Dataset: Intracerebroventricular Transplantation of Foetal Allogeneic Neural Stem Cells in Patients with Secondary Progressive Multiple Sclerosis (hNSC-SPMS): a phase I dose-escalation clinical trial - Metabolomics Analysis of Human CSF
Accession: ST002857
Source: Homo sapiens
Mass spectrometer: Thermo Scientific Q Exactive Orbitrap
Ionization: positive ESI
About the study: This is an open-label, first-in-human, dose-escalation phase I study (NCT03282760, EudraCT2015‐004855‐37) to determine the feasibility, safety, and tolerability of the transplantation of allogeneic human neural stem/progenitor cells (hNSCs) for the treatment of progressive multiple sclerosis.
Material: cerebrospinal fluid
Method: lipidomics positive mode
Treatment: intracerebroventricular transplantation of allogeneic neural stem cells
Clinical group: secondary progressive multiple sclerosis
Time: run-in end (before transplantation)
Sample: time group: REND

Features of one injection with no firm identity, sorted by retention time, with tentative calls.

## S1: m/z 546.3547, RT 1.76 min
(456.7734 35) (184.0732 100) (104.1073 61)(C5H14NO+) (87.0768 32)
What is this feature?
Tentative composition C26H54NNaO7P+. Another ion of the same compound would help confirm this. Confidence 0.87.

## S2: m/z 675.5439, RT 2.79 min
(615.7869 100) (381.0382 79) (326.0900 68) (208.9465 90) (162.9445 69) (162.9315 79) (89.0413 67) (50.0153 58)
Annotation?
Tentative composition C37H76N2O6P+. Much of the strong signal is not assigned to this ion.

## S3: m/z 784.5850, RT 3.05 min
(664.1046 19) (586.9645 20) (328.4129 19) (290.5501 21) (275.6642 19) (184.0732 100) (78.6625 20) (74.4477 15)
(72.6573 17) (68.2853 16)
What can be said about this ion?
Ion C44H83NO8P+, likely [M+H]+ of C44H82NO8P; structure open. Much of the strong signal is not assigned to this ion.

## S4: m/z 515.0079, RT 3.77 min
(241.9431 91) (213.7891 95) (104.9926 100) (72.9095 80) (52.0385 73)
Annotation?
Reads as inorganic or metal-containing ion. Confidence 0.65.
